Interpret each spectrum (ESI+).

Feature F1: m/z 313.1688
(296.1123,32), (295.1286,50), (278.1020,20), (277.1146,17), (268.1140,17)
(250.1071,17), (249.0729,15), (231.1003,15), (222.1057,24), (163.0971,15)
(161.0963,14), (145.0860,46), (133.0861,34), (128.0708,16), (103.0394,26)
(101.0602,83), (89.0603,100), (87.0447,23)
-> Ion formula probably C12H26NO8+. The selected precursor is its M+1 isotope peak. Confidence 0.50. Elutes at 157 s.

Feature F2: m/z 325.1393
(325.1386,100) [C15H21N2O6+ (precursor)], (308.1129,27) [C15H18NO6+], (307.1654,11), (307.1275,75), (307.0871,12)
(290.1019,17) [C15H16NO5+], (289.1134,19), (280.1175,14), (279.1321,24), (265.1195,11) [C13H17N2O4+]
(262.1066,20), (261.1176,18), (243.0995,12), (218.1174,13) [C13H16NO2+], (215.1060,11)
(201.0910,11) [C13H13O2+], (173.0961,14) [C12H13O+], (124.0759,13) [C7H10NO+]
-> Ion formula C15H21N2O6+; adduct and structure open. Confidence 0.99. Elutes at 182 s.

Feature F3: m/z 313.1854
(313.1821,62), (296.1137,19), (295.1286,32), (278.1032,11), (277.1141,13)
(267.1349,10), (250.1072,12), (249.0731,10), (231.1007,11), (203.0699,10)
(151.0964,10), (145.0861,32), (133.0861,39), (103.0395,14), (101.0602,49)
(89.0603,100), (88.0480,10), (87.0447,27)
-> Ranked ion formulas (unconfirmed): C13H29O8+ 0.63. The first would be C13H28O8 as [M+H]+. If C13H29O8+: main product ions: 151.0964 C6H15O4+, 145.0861 C7H13O3+, 133.0861 C6H13O3+, 103.0395 C4H7O3+, 101.0602 C5H9O2+, 89.0603 C4H9O2+, 87.0447 C4H7O2+. Elutes at 161 s.

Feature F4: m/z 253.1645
(236.0916,6), (235.1087,8), (235.0992,5), (217.0840,5), (212.0645,7)
(208.0968,5), (207.1017,7), (193.0839,5), (190.0864,6), (189.0897,9)
(161.0961,8), (147.1016,15) [C7H15O3+], (147.0810,6), (133.0861,35) [C6H13O3+], (124.0759,5)
(119.0859,5) [C9H11+], (103.0758,100) [C5H11O2+], (89.0603,72) [C4H9O2+]
-> Tentatively 2,5,8,11,14-Pentaoxahexadecan-16-ol, COCCOCCOCCOCCOCCO or a related isomer (C11H24O6, [M+H]+). Class: Organooxygen compounds. Confidence 0.55. Elutes at 195 s.
Candidates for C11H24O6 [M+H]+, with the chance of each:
  2,5,8,11,14-Pentaoxahexadecan-16-ol, COCCOCCOCCOCCOCCO (21%)
  something else (79%)

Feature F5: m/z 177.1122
(159.0919,3), (149.0600,2), (135.0805,2), (131.0856,4), (115.0757,21) [C6H11O2+]
(103.0758,19) [C5H11O2+], (101.0602,100) [C5H9O2+], (97.0653,16) [C6H9O+], (89.0603,19) [C4H9O2+], (83.0497,3)
(75.0448,11) [C3H7O2+]
-> Ion C8H17O4+, likely [M+H]+ of C8H16O4; structure open. Confidence 0.83. Elutes at 144 s.

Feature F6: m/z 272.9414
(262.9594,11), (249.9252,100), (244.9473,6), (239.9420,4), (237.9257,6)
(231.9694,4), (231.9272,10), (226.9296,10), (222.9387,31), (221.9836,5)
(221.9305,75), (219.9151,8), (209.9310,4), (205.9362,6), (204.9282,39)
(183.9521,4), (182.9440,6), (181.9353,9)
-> Reads as inorganic or metal-containing ion. Confidence 0.80. Elutes at 35 s.

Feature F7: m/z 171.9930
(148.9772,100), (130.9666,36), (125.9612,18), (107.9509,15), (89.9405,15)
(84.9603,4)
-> Reads as inorganic or metal-containing ion. Confidence 0.80. Elutes at 33 s.

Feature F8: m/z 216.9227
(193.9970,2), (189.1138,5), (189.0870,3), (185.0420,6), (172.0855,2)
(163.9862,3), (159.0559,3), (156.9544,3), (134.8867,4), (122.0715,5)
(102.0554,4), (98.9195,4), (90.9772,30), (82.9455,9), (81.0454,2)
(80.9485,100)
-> Reads as salt cluster ion (C2O2ClF3Na3+). Confidence 0.97. Elutes at 40 s.

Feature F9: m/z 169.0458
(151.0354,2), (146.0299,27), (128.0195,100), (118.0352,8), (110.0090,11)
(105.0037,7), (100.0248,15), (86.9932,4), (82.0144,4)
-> Reads as magnesium adduct ion (MgC5H9N2O3+). Confidence 0.93. Elutes at 39 s.

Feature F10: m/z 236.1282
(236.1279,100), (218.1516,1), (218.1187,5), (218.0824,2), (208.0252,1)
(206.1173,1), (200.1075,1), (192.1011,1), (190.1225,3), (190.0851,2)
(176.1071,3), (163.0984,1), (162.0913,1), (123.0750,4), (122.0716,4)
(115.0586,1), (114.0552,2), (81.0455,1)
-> Ion formula C13H18NO3+; adduct and structure open. Elutes at 64 s.

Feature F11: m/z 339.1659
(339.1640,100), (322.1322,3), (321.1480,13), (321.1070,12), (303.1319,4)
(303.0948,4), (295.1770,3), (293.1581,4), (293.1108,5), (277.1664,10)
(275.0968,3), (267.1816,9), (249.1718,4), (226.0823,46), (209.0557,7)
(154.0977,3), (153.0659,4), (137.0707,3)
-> Small ions: 154.0977 C7H12N3O+, 153.0659 C7H9N2O2+, 137.0707 C7H9N2O+. Ranked ion formulas (unconfirmed): C15H23N4O5+ 0.40. Elutes at 148 s.

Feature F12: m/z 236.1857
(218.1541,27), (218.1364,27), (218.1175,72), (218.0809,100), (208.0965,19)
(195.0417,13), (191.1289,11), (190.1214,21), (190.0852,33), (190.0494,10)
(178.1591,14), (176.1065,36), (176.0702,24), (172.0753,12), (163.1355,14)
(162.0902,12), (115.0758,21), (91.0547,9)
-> Ion formula probably C11H26NO4+. This spectrum alone may not be enough to confirm it. Elutes at 193 s.

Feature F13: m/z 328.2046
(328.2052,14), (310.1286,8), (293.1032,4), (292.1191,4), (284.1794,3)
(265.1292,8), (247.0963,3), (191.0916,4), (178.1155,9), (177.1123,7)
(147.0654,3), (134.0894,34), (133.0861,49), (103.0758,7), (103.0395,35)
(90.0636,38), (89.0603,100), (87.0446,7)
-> Best structure, with high confidence: heptaethylene glycol, OCCOCCOCCOCCOCCOCCOCCO (C14H30O8, [M+H]+). Class: Organooxygen compounds. The selected precursor is its M+1 isotope peak. Confidence 0.92. Elutes at 195 s.

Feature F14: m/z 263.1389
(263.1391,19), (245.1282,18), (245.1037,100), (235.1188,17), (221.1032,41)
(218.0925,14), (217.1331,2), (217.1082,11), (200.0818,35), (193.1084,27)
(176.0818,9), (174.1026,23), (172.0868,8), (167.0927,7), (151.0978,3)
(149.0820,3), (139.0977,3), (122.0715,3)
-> Ion formula probably C14H19N2O3+. Another ion of the same compound would help confirm this. Elutes at 194 s.

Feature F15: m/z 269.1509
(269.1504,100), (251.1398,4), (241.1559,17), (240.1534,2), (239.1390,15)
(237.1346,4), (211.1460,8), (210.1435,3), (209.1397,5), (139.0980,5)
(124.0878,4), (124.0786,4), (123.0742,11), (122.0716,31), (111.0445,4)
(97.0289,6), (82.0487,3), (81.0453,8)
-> Neutral losses: H2O to 251.1398, CO to 241.1559. Small ions: 122.0716 C6H8N3+, 111.0445 C6H7O2+, 97.0289 C5H5O2+, 81.0453 C4H5N2+. Elutes at 53 s.

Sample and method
Species named by the depositors: Bacillariophyta
Acquired on: Q Exactive
Preparation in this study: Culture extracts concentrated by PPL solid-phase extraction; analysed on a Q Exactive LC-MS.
Study design: The design appears to include several culture groups (coded 1, 2 and C) with blanks and a pooled QC.
Extract: PPL solid-phase extraction
Study: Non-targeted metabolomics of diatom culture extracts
